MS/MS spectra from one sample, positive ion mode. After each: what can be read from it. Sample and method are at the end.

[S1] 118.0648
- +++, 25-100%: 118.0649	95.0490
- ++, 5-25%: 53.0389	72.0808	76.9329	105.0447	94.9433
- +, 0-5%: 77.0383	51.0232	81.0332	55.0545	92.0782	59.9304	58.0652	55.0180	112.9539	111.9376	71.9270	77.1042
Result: Ion formula C8H8N+; adduct and structure open. RT = 13.8 min

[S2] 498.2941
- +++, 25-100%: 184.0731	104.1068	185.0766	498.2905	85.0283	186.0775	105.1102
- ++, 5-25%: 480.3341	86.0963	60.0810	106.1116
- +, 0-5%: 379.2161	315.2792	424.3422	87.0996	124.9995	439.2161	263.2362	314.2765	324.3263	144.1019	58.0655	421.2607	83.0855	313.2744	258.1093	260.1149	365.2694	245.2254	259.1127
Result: Low-mass fragments fit 104.1068 C5H14NO+, 86.0963 C5H12N+, 85.0283 C4H5O2+, 60.0810 C3H10N+. RT = 13.7 min

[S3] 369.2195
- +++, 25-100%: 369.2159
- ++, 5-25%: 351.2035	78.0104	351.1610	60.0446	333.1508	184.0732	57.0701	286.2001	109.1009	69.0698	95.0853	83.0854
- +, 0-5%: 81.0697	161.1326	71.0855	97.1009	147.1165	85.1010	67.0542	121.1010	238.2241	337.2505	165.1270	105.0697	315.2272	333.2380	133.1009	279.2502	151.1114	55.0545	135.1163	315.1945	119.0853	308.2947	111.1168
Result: Low-mass fragments fit 165.1270 C11H17O+, 161.1326 C12H17+, 151.1114 C10H15O+, 147.1165 C11H15+, 135.1163 C10H15+, 133.1009 C10H13+, 121.1010 C9H13+, 119.0853 C9H11+, 111.1168 C8H15+, 109.1009 C8H13+, 105.0697 C8H9+, 97.1009 C7H13+, 95.0853 C7H11+, 85.1010 C6H13+, 83.0854 C6H11+, 81.0697 C6H9+, 71.0855 C5H11+, 69.0698 C5H9+, 67.0542 C5H7+, 60.0446 C2H6NO+, 57.0701 C4H9+, 55.0545 C4H7+. RT = 13.7 min

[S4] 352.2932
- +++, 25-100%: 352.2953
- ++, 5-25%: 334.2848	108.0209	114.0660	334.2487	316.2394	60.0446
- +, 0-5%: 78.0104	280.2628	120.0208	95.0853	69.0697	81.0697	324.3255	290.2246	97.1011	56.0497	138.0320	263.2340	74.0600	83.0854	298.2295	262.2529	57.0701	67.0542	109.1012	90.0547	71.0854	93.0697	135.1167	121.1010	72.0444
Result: Low-mass fragments fit 114.0660 C4H8N3O+, 95.0853 C7H11+, 81.0697 C6H9+, 69.0697 C5H9+, 60.0446 C2H6NO+. RT = 13.7 min

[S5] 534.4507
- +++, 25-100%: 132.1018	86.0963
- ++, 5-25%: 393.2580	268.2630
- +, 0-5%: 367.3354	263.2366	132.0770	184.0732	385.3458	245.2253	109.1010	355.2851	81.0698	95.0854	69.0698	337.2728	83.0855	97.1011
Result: Low-mass fragments fit 132.1018 C6H14NO2+, 86.0963 C5H12N+. Ranked ion formulas (unconfirmed): C33H60NO4+ (score 0.87, explains 81%). RT = 13.9 min

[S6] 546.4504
- +++, 25-100%: 144.1018 [C7H14NO2+]
- ++, 5-25%: 546.4503 [C34H60NO4+ (precursor)]	184.0732 [C9H12O4+•]	104.1069 [C5H14NO+]
- +, 0-5%: 487.2723	86.0965
Result: Best ion formula, uncertain: C34H60NO4+. (p = 0.69). RT = 13.8 min

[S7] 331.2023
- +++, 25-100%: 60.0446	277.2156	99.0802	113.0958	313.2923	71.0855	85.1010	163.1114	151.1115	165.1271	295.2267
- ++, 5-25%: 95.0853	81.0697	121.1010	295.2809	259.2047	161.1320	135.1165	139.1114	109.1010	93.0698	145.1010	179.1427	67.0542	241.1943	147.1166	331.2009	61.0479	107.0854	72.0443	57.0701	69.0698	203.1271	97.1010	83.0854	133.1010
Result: Precursor loses HCl to 295.2267. Low-mass fragments fit 165.1271 C11H17O+, 163.1114 C11H15O+, 161.1320 C12H17+, 151.1115 C10H15O+, 147.1166 C11H15+, 145.1010 C11H13+, 139.1114 C9H15O+, 135.1165 C10H15+, 133.1010 C10H13+, 121.1010 C9H13+, 113.0958 C7H13O+, 109.1010 C8H13+, 107.0854 C8H11+, 99.0802 C6H11O+, 97.1010 C7H13+, 95.0853 C7H11+, 93.0698 C7H9+, 85.1010 C6H13+, 83.0854 C6H11+, 81.0697 C6H9+, 72.0443 C3H6NO+, 71.0855 C5H11+, 69.0698 C5H9+, 67.0542 C5H7+, 60.0446 C2H6NO+, 57.0701 C4H9+. RT = 13.6 min

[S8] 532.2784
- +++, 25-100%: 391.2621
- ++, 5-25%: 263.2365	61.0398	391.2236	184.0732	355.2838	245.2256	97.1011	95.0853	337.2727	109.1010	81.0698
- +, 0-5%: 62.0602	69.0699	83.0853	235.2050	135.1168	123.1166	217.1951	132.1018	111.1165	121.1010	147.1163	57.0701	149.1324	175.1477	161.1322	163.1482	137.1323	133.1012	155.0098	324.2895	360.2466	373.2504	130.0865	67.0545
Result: Low-mass fragments fit 109.1010 C8H13+, 97.1011 C7H13+, 95.0853 C7H11+, 81.0698 C6H9+. RT = 13.8 min

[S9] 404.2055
- +++, 25-100%: 283.2627	105.0698 [C8H9+]	121.0647 [C8H9O+]
- ++, 5-25%: 184.0732	69.0335 [C4H5O+]	147.0652 [C6H11O4+]	129.0544 [C6H9O3+]	267.1222 [C14H19O5+ loss of C8H11NO]
- +, 0-5%: 111.0440	363.2852	387.1787	60.0446	119.0492	71.0857	93.0697	57.0702	83.0491	92.0808	57.0338	91.0386	81.0335	61.0285
Result: C22H30NO6+; most likely C22H26O6 as [M+NH4]+. No structure assigned. This scan alone may not settle the call. (p = 0.89). RT = 13.8 min.
Candidates for C22H26O6 [M+NH4]+, with the chance of each: Cc1ccc(C2OC3COC(c4ccc(C)cc4)OC3C(C(O)CO)O2)cc1 0.42; Cc1ccc(C2OCC(C(O)C(O)C3COC(c4ccc(C)cc4)O3)O2)cc1 0.08; Cc1ccccc1C1OC2COC(c3ccccc3C)OC2C(C(O)CO)O1 0.04; Cc1ccc(C2OCC(C3OC(c4ccc(C)cc4)OC3C(O)CO)O2)cc1 0.03; something else 0.43

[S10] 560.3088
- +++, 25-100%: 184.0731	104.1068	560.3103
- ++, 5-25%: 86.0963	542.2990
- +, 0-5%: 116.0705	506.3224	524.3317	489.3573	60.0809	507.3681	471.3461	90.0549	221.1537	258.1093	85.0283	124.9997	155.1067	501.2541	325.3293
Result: Low-mass fragments fit 104.1068 C5H14NO+, 86.0963 C5H12N+. Ranked ion formulas (unconfirmed): C28H47KN3O6+ (score 0.30, explains 88%). RT = 13.8 min

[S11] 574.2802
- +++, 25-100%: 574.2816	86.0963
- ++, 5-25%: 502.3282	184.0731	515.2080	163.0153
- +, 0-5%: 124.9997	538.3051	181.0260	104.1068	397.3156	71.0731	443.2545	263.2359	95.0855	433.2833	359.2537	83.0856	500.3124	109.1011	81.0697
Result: Precursor loses C3H9N to 515.2080. Low-mass fragments fit 104.1068 C5H14NO+, 86.0963 C5H12N+. RT = 13.7 min

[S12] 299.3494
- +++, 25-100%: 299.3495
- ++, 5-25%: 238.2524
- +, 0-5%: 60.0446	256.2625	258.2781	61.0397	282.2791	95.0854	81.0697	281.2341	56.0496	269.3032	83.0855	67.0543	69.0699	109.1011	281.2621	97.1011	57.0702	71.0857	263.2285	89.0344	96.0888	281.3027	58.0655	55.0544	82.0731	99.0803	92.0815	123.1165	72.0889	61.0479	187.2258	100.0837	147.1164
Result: Low-mass fragments fit 99.0803 C6H11O+, 97.1011 C7H13+, 95.0854 C7H11+, 83.0855 C6H11+, 81.0697 C6H9+, 71.0857 C5H11+, 69.0699 C5H9+, 67.0543 C5H7+, 60.0446 C2H6NO+, 58.0655 C3H8N+, 57.0702 C4H9+, 56.0496 C3H6N+, 55.0544 C4H7+. RT = 13.7 min

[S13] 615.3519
- +++, 25-100%: 184.0731	104.1069 [C5H14NO+]
- ++, 5-25%: 579.3666	520.3030	396.3103 [C23H42NO4+]	86.0963 [C5H12N+]
- +, 0-5%: 478.2914	561.3604	337.2718	280.2631	127.1114	92.0803	155.1057
Result: Best ion formula, uncertain: C28H57ClN2O8P+. Another ion of the same compound would help confirm this. (p = 0.80). RT = 13.8 min

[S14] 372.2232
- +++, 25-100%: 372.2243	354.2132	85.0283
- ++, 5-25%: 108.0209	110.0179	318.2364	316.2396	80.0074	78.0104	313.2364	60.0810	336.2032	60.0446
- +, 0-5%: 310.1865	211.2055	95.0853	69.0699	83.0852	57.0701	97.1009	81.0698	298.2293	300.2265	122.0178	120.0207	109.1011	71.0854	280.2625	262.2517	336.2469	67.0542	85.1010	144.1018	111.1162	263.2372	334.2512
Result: Best ion formula, uncertain: C18H38Cl2NO2+. The selected precursor is its M+2 isotope peak. RT = 13.7 min

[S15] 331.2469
- +++, 25-100%: 313.3285	295.2263 [C18H31O3+ loss of 2 H2O]	277.2158 [C18H29O2+ loss of 3 H2O]	60.0446	113.0959 [C7H13O+]	95.0855 [C7H11+]	85.1010 [C6H13+]	165.1269 [C11H17O+ loss of C7H18O4]
- ++, 5-25%: 99.0805 [C6H11O+]	81.0699 [C6H9+]	203.1274 [C10H19O4+ loss of C8H16O]	109.1012 [C8H13+]	121.1009 [C9H13+]	67.0543 [C5H7+]	139.1115 [C9H15O+ loss of C9H20O4]	151.1118 [C10H15O+ loss of C8H20O4]	293.2105	163.1123 [C11H15O+ loss of C7H20O4]	83.0854 [C6H11+]	71.0856 [C5H11+]	93.0698 [C7H9+]	107.0855 [C8H11+]	259.2049 [C18H27O+ loss of H8O4]	69.0700 [C5H9+]	135.1165 [C10H15+ loss of C8H20O5]	133.1015 [C10H13+ loss of C8H22O5]	147.1167 [C11H15+ loss of C7H20O5]	57.0700 [C4H9+]	97.1011 [C7H13+]	275.1994	127.1118 [C8H15O+]	55.0544 [C4H7+]	295.3203	161.1318 [C12H17+ loss of C6H18O5]	119.0853 [C9H11+]	185.1165 [C10H17O3+ loss of C8H18O2]
Result: Ion formula C18H35O5+; adduct and structure open. Another ion of the same compound would help confirm this. (p = 0.95). RT = 13.8 min

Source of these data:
Organism or sample type: Homo sapiens
Run details: method: LC-MS/MS positive, data-dependent MS2 setting IE2; material: vaginal fluid
Data set: Metabolomic Profiling of Biological Reference Materials using a Multi-Platform High Resolution Mass Spectrometric Approach
